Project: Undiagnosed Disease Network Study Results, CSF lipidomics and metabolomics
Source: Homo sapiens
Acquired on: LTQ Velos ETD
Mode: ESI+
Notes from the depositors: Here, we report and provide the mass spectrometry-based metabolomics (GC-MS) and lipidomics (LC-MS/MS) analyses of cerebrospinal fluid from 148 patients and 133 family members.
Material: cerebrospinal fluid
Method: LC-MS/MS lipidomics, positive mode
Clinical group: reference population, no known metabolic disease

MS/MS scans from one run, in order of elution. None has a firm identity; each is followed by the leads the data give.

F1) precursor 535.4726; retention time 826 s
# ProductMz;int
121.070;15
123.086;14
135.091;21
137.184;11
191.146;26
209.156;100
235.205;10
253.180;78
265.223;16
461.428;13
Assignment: Ion formula C34H63O4+; adduct and structure open. This scan alone may not settle the call.

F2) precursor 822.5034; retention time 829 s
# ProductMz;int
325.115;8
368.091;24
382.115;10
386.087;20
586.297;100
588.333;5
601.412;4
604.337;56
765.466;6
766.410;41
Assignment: Likely formula C48H69N3O7 ([M+Na]+, ion C48H69N3NaO7+). This scan alone may not settle the call.
Candidates for C48H69N3O7 [M+Na]+, with the chance of each: CC(C)(C)c1cc(Cn2c(=O)n(Cc3cc(C(C)(C)C)c(O)c(C(C)(C)C)c3)c(=O)n(Cc3cc(C(C)(C)C)c(O)c(C(C)(C)CO)c3)c2=O)cc(C(C)(C)C)c1O (in silico): 5%; CC(C)(C)c1cc(Cn2c(=O)n(Cc3cc(C(C)(C)C)c(O)c(C(C)(C)C)c3)c(=O)n(C(O)c3cc(C(C)(C)C)c(O)c(C(C)(C)C)c3)c2=O)cc(C(C)(C)C)c1O (in silico): 3%; CC(C)(C)c1cc(Cn2c(=O)n(Cc3cc(C(C)(C)C)c(O)c(C(C)(C)C)c3)c(=O)n(Cc3cc(C(C)(C)C)c(O)c(C(C)(C)C)c3O)c2=O)cc(C(C)(C)C)c1O (in silico): 3%; something else: 89%
Annotated peaks: 765.466 = C47H66NaO7+; 586.297 = C34H40N3O6+; 325.115 = C16H18N2NaO4+

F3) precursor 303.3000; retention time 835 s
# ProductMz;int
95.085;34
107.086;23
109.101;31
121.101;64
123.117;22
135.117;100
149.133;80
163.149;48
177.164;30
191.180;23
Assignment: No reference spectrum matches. Formula candidates: C17H39N2O2+ (70% of fragment height). By mass alone: 95.085 C7H11+.

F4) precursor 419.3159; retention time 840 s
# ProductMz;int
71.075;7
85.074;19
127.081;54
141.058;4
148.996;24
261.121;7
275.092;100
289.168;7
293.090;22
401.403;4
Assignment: Ion formula probably C26H43O4+. This scan alone may not settle the call. Some main peaks are unassigned, so the spectrum may be mixed.

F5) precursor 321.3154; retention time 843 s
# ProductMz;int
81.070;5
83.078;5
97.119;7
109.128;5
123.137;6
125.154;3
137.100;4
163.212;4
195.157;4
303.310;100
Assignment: Ion formula C22H41O+; adduct and structure open. This scan alone may not settle the call. Some main peaks are unassigned, so the spectrum may be mixed.

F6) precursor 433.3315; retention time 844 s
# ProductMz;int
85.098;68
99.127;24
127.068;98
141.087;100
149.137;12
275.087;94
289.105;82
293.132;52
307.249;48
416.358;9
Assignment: Ion formula probably C27H45O4+. This scan alone may not settle the call. Some main peaks are unassigned, so the spectrum may be mixed.

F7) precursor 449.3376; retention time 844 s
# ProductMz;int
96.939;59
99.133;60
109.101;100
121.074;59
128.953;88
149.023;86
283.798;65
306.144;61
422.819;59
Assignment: Ion formula probably C26H45N2O4+. This scan alone may not settle the call.

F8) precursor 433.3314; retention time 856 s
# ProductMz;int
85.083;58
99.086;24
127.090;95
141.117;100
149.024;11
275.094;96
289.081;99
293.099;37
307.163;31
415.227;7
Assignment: Ion formula probably C27H45O4+. This scan alone may not settle the call. Some main peaks are unassigned, so the spectrum may be mixed.

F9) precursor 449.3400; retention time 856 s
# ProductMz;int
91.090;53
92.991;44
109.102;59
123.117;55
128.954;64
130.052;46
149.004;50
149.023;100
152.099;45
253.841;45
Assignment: Ion formula probably C26H45N2O4+. This scan alone may not settle the call.

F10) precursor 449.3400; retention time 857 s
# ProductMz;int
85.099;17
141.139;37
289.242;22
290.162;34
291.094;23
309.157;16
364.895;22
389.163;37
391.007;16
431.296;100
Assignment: Ion formula probably C26H45N2O4+. This scan alone may not settle the call.

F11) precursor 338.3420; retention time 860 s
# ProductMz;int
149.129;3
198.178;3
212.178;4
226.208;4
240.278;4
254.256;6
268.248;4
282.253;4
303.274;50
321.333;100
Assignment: Ion formula C22H44NO+; adduct and structure open. This scan alone may not settle the call. Some main peaks are unassigned, so the spectrum may be mixed.

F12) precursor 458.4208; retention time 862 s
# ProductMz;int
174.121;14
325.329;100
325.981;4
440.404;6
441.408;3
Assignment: Ion formula C27H56NO4+; adduct and structure open. This scan alone may not settle the call.

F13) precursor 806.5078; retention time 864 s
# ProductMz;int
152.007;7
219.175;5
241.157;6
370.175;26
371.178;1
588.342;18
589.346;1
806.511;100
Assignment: [M+Na]+ of C48H69N3O6; a weak lead is CC(C)Cc1cc(Cn2c(=O)n(Cc3cc(CC(C)C)c(O)c(C(C)(C)C)c3)c(=O)n(Cc3cc(CC(C)C)c(O)c(C(C)(C)C)c3)c2=O)cc(C(C)(C)C)c1O or something close to it.
Candidates for C48H69N3O6 [M+Na]+, with the chance of each: Irganox 3114, CC(C)(C)c1cc(Cn2c(=O)n(Cc3cc(C(C)(C)C)c(O)c(C(C)(C)C)c3)c(=O)n(Cc3cc(C(C)(C)C)c(O)c(C(C)(C)C)c3)c2=O)cc(C(C)(C)C)c1O: 30%; CC(C)Cc1cc(Cn2c(=O)n(Cc3cc(CC(C)C)c(O)c(C(C)(C)C)c3)c(=O)n(Cc3cc(CC(C)C)c(O)c(C(C)(C)C)c3)c2=O)cc(C(C)(C)C)c1O: 3%; something else: 67%
Annotated peaks: 806.511 = precursor; 219.175 = C15H23O+; 152.007 = C3H3N3NaO3+

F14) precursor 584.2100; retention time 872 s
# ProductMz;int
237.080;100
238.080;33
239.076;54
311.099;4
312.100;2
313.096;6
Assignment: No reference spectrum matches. Formula candidates: C28H35NNaO11+ (97% of fragment height).

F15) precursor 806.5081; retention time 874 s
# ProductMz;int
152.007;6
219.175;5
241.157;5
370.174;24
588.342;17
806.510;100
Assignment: [M+Na]+ of C48H69N3O6; a weak lead is CC(C)Cc1cc(Cn2c(=O)n(Cc3cc(CC(C)C)c(O)c(C(C)(C)C)c3)c(=O)n(Cc3cc(CC(C)C)c(O)c(C(C)(C)C)c3)c2=O)cc(C(C)(C)C)c1O or something close to it.
Candidates for C48H69N3O6 [M+Na]+, with the chance of each: Irganox 3114, CC(C)(C)c1cc(Cn2c(=O)n(Cc3cc(C(C)(C)C)c(O)c(C(C)(C)C)c3)c(=O)n(Cc3cc(C(C)(C)C)c(O)c(C(C)(C)C)c3)c2=O)cc(C(C)(C)C)c1O: 30%; CC(C)Cc1cc(Cn2c(=O)n(Cc3cc(CC(C)C)c(O)c(C(C)(C)C)c3)c(=O)n(Cc3cc(CC(C)C)c(O)c(C(C)(C)C)c3)c2=O)cc(C(C)(C)C)c1O: 3%; something else: 67%
Annotated peaks: 806.510 = precursor; 219.175 = C15H23O+; 152.007 = C3H3N3NaO3+

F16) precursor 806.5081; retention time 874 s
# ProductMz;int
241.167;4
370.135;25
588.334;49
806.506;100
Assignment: Likely formula C48H69N3O6 ([M+Na]+, ion C48H69N3NaO6+). This scan alone may not settle the call.
Candidates for C48H69N3O6 [M+Na]+, with the chance of each: Irganox 3114, CC(C)(C)c1cc(Cn2c(=O)n(Cc3cc(C(C)(C)C)c(O)c(C(C)(C)C)c3)c(=O)n(Cc3cc(C(C)(C)C)c(O)c(C(C)(C)C)c3)c2=O)cc(C(C)(C)C)c1O: 30%; something else: 70%
Annotated peaks: 806.506 = precursor; 241.167 = C14H22N2Na+

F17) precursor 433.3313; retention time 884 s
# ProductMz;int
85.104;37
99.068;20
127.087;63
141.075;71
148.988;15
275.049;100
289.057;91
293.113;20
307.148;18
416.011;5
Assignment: Ion formula probably C27H45O4+. This scan alone may not settle the call. Some main peaks are unassigned, so the spectrum may be mixed.

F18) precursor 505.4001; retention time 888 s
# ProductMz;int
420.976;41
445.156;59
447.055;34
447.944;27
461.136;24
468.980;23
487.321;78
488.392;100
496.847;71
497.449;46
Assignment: Ion formula probably C30H53N2O4+. This scan alone may not settle the call. Some main peaks are unassigned, so the spectrum may be mixed.

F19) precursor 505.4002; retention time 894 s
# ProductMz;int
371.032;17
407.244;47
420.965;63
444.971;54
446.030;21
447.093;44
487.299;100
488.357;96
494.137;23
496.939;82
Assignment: Ion formula probably C30H53N2O4+. This scan alone may not settle the call. Some main peaks are unassigned, so the spectrum may be mixed.

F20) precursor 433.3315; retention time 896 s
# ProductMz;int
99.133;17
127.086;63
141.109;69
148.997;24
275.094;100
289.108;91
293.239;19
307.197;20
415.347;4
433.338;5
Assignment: Ion formula probably C27H45O4+. This scan alone may not settle the call. Some main peaks are unassigned, so the spectrum may be mixed.

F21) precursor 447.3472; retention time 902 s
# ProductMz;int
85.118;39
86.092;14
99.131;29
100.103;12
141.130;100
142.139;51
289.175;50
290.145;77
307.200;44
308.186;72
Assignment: Ion formula probably C28H47O4+. This scan alone may not settle the call. Some main peaks are unassigned, so the spectrum may be mixed.

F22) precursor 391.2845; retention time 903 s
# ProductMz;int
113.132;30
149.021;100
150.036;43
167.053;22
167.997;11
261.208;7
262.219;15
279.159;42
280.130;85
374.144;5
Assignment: Ion formula C24H39O4+; adduct and structure open. Some main peaks are unassigned, so the spectrum may be mixed.

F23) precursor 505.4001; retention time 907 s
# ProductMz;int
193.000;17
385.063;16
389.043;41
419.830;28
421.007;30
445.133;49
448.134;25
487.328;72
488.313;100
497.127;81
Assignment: Ion formula probably C30H53N2O4+. This scan alone may not settle the call. Some main peaks are unassigned, so the spectrum may be mixed.

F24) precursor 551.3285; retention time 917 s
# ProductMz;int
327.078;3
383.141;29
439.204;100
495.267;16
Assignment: Tentatively bis(2,4-ditert-butylphenyl) phenyl phosphate, CC(C)(C)c1ccc(OP(=O)(Oc2ccccc2)Oc2ccc(C(C)(C)C)cc2C(C)(C)C)c(C(C)(C)C)c1 (C34H47O4P, [M+H]+).
Candidates for C34H47O4P [M+H]+, with the chance of each: bis(2,4-ditert-butylphenyl) phenyl phosphate, CC(C)(C)c1ccc(OP(=O)(Oc2ccccc2)Oc2ccc(C(C)(C)C)cc2C(C)(C)C)c(C(C)(C)C)c1: 55%; something else: 45%
Annotated peaks: 495.267 = C30H40O4P+; 439.204 = C26H32O4P+; 383.141 = C22H24O4P+

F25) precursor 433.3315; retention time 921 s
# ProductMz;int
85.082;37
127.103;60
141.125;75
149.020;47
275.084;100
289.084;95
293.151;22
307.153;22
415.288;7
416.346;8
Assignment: Ion formula probably C27H45O4+. This scan alone may not settle the call. Some main peaks are unassigned, so the spectrum may be mixed.

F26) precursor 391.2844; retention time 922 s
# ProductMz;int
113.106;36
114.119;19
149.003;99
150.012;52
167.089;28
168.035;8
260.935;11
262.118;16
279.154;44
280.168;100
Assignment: Ion formula probably C24H39O4+. Some main peaks are unassigned, so the spectrum may be mixed.

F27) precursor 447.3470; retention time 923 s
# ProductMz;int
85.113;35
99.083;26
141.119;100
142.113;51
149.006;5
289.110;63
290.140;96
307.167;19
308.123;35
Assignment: Ion formula probably C28H47O4+. This scan alone may not settle the call. Some main peaks are unassigned, so the spectrum may be mixed.

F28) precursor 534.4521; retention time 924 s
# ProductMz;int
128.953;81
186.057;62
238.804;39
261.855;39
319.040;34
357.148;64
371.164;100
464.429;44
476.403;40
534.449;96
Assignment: Ion formula probably C33H60NO4+. This scan alone may not settle the call. Some main peaks are unassigned, so the spectrum may be mixed.

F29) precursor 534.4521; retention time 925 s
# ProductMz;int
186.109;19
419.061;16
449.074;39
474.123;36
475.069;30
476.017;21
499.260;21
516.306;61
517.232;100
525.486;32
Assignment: Ion formula probably C33H60NO4+. This scan alone may not settle the call. Some main peaks are unassigned, so the spectrum may be mixed.

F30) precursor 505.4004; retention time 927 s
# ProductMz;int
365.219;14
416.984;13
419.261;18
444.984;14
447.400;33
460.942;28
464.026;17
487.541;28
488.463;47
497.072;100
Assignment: Ion formula probably C30H53N2O4+. This scan alone may not settle the call. Some main peaks are unassigned, so the spectrum may be mixed.
